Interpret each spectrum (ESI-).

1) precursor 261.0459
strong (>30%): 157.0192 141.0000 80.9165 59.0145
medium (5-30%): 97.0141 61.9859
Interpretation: Reads as inorganic or metal-containing ion. A better scan would help confirm this. Confidence 0.78. The spectrum may be mixed. RT = 287 s CE 30.

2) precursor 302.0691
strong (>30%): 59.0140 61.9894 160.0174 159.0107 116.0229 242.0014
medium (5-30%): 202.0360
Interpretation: Ion formula probably C8H16NO11-. This ion alone may not settle the call. Some main peaks are unassigned, so the spectrum may be mixed. The spectrum may be mixed. RT = 287 s CE 30.

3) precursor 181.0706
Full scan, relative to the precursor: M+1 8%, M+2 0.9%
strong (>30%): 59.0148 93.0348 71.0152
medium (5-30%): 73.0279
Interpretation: Ion C6H13O6-, likely [M-H]- of C6H14O6; structure open. Confidence 0.73. RT = 284 s CE 30.
Structure candidates, most likely first: Mannitol, OCC(O)C(O)C(O)C(O)CO as [M-H]-: 30%; 5-Deoxyribitol, CC(O)C(O)C(O)CO as [M+HCOO]-: 6%; 4-methoxybutane-1,2,3-triol, COCC(O)C(O)CO as [M+HCOO]-: 4%; something else: 60%
Peak assignments: 59.0148 C2H3O2-; 71.0152 C3H3O2-; 73.0279 C3H5O2-

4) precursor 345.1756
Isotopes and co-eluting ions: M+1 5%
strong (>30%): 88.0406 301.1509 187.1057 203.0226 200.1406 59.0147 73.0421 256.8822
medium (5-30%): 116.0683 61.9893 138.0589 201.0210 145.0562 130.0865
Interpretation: Ion formula probably C14H25N4O6-. A better scan would help confirm this. Confidence 0.72. RT = 298 s CE 30.
Peak assignments: 59.0147 C2H3O2-; 73.0421 C2H5N2O-; 88.0406 C3H6NO2-; 130.0865 C6H12NO2-; 200.1406 C9H18N3O2-; 301.1509 C12H21N4O5- loss of C2H4O

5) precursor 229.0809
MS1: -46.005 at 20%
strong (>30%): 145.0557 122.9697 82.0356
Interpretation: Ion formula C9H13N2O5-; adduct and structure open. A better scan would help confirm this. Some main peaks are unassigned, so the spectrum may be mixed. RT = 312 s CE 30.

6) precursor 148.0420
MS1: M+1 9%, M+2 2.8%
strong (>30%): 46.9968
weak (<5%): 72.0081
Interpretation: Likely Methionine, CSCCC(N)C(=O)O (C5H11NO2S, [M-H]-). Class: Carboxylic acids and derivatives. A better scan would help confirm this. Confidence 0.84. RT = 285 s CE 30.
Structure candidates for C5H11NO2S [M-H]-, most likely first: Methionine, CSCCC(N)C(=O)O: 84%; something else: 16%
Peak assignments: 46.9968 CH3S-

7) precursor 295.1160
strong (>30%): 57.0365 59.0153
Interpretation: Ion formula C15H19O6-; adduct and structure open. A better scan would help confirm this. Some main peaks are unassigned, so the spectrum may be mixed. RT = 310 s CE 30.

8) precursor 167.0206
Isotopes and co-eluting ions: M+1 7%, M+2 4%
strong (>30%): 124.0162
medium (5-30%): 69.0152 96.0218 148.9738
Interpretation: [M-H]- of C5H4N4O3; best candidate, uncertain: Uric acid, O=c1[nH]c(=O)c2[nH]c(O)nc2[nH]1. Confidence 0.64. RT = 311 s CE 30.
Structure candidates for C5H4N4O3 [M-H]-, most likely first: Uric acid, O=c1[nH]c(=O)c2[nH]c(O)nc2[nH]1: 64%; 7-oxido-3,7-dihydropurin-7-ium-2,6-dione, O=c1[nH]c2c(c(=O)[nH]1)[NH+]([O-])C=N2: 10%; 2,4-dihydro-1H-pyrazolo[4,3-d]pyrimidine-3,5,7-trione, O=c1[nH]c(=O)c2[nH][nH]c(=O)c2[nH]1: 6%; 9-hydroxy-3H-purine-2,6-dione, O=c1[nH]c(=O)c2ncn(O)c2[nH]1: 4%; something else: 16%
Peak assignments: 124.0162 C4H2N3O2- loss of HNCO

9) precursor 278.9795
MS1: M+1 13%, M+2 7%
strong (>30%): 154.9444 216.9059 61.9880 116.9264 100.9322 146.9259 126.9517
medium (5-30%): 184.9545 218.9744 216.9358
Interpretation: Reads as inorganic or metal-containing ion. A better scan would help confirm this. Confidence 0.78. RT = 289 s CE 30.

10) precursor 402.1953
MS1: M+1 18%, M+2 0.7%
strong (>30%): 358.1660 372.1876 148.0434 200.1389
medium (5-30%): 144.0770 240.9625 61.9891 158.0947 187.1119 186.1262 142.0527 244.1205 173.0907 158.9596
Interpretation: Precursor loses CH2O to 372.1876. No confident formula. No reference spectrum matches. RT = 313 s CE 30.

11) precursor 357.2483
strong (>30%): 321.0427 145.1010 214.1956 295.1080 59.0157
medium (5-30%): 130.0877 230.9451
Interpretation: Ion formula probably C17H33N4O4-. A better scan would help confirm this. Some main peaks are unassigned, so the spectrum may be mixed. RT = 313 s CE 30.

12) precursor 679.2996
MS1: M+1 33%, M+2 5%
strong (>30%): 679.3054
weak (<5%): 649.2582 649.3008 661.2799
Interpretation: Ion formula probably C40H43N2O8-. A better scan would help confirm this. RT = 310 s CE 30.

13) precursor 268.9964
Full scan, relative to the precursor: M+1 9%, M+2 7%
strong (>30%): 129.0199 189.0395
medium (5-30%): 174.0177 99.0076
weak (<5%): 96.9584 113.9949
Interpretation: Ion C7H9O9S-, likely [M-H]- of C7H10O9S; structure open. Confidence 0.74. RT = 284 s CE 30.
Structure candidates for C7H10O9S [M-H]-, most likely first: COC1=C(OS(=O)(=O)O)C(=O)OC1C(O)CO (in silico): 13%; COC1=C(OS(=O)(=O)O)C(C(O)CO)OC1=O (in silico): 8%; something else: 79%
Peak assignments: 99.0076 C4H3O3-; 129.0199 C5H5O4-; 189.0395 C7H9O6- loss of SO3

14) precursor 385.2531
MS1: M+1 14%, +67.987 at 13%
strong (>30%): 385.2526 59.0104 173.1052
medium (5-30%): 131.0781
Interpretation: Ion formula probably C17H33N6O4-. A better scan would help confirm this. RT = 301 s CE 30.

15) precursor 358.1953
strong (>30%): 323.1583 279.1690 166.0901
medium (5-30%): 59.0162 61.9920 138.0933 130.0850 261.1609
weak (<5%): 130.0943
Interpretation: Ion C16H28N3O6-, likely [M-H]- of C16H29N3O6; structure open. Class: Polypeptides. A better scan would help confirm this. Confidence 0.92. RT = 295 s CE 30.
Structure candidates for C16H29N3O6 [M-H]-, most likely first: Asp-Ile-Leu, CCC(C)C(NC(=O)C(N)CC(=O)O)C(=O)NC(CC(C)C)C(=O)O: 4%; Asp-Ile-Ile, CCC(C)C(NC(=O)C(NC(=O)C(N)CC(=O)O)C(C)CC)C(=O)O: 4%; Asp-Leu-Leu, CC(C)CC(NC(=O)C(CC(C)C)NC(=O)C(N)CC(=O)O)C(=O)O: 3%; Asp-Leu-Ile, CCC(C)C(NC(=O)C(CC(C)C)NC(=O)C(N)CC(=O)O)C(=O)O: 3%; something else: 86%
Peak assignments: 138.0933 C8H12NO-; 261.1609 C15H21N2O2- loss of CH7NO4; 279.1690 C15H23N2O3- loss of CH5NO3; 323.1583 C16H23N2O5- loss of H2O + NH3

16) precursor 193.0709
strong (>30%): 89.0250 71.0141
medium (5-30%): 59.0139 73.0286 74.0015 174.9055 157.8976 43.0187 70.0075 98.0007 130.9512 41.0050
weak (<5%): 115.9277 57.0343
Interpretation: Ion C7H13O6-, likely [M-H]- of C7H14O6; structure open. Confidence 0.82. RT = 302 s CE 30.
Peak assignments: 43.0187 C2H3O-; 57.0343 C3H5O-; 59.0139 C2H3O2-; 71.0141 C3H3O2-; 73.0286 C3H5O2-; 89.0250 C3H5O3-

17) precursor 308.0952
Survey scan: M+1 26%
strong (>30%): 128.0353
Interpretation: [M-H]- of C11H19NO9; a weak lead is NC(CCC(=O)OC1OC(CO)C(O)C(O)C1O)C(=O)O or something close to it. A better scan would help confirm this. Confidence 0.50. RT = 284 s CE 30.
Structure candidates for C11H19NO9 [M-H]-, most likely first: NC(CCC(=O)OC1OC(CO)C(O)C(O)C1O)C(=O)O: 30%; something else: 70%
Peak assignments: 128.0353 C5H6NO3-

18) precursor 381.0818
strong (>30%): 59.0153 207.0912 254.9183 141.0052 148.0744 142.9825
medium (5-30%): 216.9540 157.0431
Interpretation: Ion formula probably C17H17O10-. This ion alone may not settle the call. The spectrum may be mixed. RT = 290 s CE 30.

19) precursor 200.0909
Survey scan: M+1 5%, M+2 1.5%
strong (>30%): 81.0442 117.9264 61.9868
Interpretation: Ion formula probably C9H14NO4-. A better scan would help confirm this. RT = 308 s CE 30.

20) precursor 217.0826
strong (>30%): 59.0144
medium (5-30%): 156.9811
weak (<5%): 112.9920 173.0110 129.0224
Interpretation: Ion formula probably C8H13N2O5-. Confidence 0.51. The spectrum may be mixed. RT = 284 s CE 30.
Structure candidates for C8H14N2O5 [M-H]-, most likely first: CC(=O)OCC(NC(=O)C(C)N)C(=O)O (in silico): 13%; something else: 87%
Peak assignments: 59.0144 C2H3O2-

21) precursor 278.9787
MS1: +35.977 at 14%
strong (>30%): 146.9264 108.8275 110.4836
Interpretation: Reads as inorganic or metal-containing ion. A better scan would help confirm this. Confidence 0.78. RT = 287 s CE 30.

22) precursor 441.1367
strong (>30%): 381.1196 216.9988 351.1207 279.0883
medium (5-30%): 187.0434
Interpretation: Ion formula probably C20H25O11-. A better scan would help confirm this. Confidence 0.85. RT = 288 s CE 30.
Peak assignments: 216.9988 C7H5O8-; 279.0883 C14H15O6-; 381.1196 C18H21O9- loss of C2H4O2

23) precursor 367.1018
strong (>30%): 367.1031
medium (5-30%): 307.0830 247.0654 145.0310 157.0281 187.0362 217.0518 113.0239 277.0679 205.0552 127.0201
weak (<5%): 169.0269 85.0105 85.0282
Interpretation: Precursor loses C2H4O2 to 307.0830. No confident formula. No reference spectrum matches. RT = 286 s CE 30.

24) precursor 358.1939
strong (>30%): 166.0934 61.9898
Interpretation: Ion formula C16H28N3O6-; adduct and structure open. A better scan would help confirm this. Some main peaks are unassigned, so the spectrum may be mixed. The spectrum may be mixed. RT = 300 s CE 30.

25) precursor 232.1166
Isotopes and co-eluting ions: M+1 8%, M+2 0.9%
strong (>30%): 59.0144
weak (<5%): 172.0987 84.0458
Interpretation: Ion C10H18NO5-, likely [M-H]- of C10H19NO5; structure open. Confidence 0.78. RT = 285 s CE 30.
Peak assignments: 59.0144 C2H3O2-

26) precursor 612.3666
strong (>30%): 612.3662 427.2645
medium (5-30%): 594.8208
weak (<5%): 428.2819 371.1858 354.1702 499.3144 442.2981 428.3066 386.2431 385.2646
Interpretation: Formula candidates: C39H50NO5- (score 0.38, explains 80%); C32H55NO8P- (score 0.25, explains 86%). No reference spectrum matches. RT = 303 s CE 30.

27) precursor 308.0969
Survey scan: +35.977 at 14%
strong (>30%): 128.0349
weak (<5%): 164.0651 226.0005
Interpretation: [M-H]- of C11H19NO9; a weak lead is NC(CCC(=O)OC1OC(CO)C(O)C(O)C1O)C(=O)O or something close to it. Confidence 0.51. RT = 283 s CE 30.
Structure candidates for C11H19NO9 [M-H]-, most likely first: NC(CCC(=O)OC1OC(CO)C(O)C(O)C1O)C(=O)O: 41%; something else: 59%
Peak assignments: 128.0349 C5H6NO3-

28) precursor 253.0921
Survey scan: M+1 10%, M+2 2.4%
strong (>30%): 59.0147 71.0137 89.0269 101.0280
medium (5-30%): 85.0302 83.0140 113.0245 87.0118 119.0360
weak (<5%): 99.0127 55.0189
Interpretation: [M-H]- of C9H18O8; a weak lead is OCC(O)COC1OC(CO)C(O)C(O)C1O or something close to it. Class: Glycerolipids. Confidence 0.59. RT = 311 s CE 30.
Structure candidates for C9H18O8 [M-H]-, most likely first: OCC(O)COC1OC(CO)C(O)C(O)C1O: 59%; 2-(alpha-galactosyl)glycerol, OCC(CO)OC1OC(CO)C(O)C(O)C1O: 14%; OCC(CO)OC1(O)COC(CO)C(O)C1O: 3%; something else: 24%
Peak assignments: 59.0147 C2H3O2-; 71.0137 C3H3O2-; 83.0140 C4H3O2-; 85.0302 C4H5O2-; 113.0245 C5H5O3-; 119.0360 C4H7O4-

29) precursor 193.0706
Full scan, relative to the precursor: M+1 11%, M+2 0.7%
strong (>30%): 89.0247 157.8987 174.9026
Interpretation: Ion C7H13O6-, likely [M-H]- of C7H14O6; structure open. Some main peaks are unassigned, so the spectrum may be mixed. RT = 301 s CE 30.

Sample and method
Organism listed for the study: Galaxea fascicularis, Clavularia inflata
Acquired on: ABI Sciex 6600 TripleTOF
Run details: time: 72 h; method: HILIC, negative mode; material: whole coral holobiont; treatment: heat stress (33 °C); chromatography: HILIC; ACQUITY UPLC BEH Amide (100 x 2.1mm,1.7um)
Data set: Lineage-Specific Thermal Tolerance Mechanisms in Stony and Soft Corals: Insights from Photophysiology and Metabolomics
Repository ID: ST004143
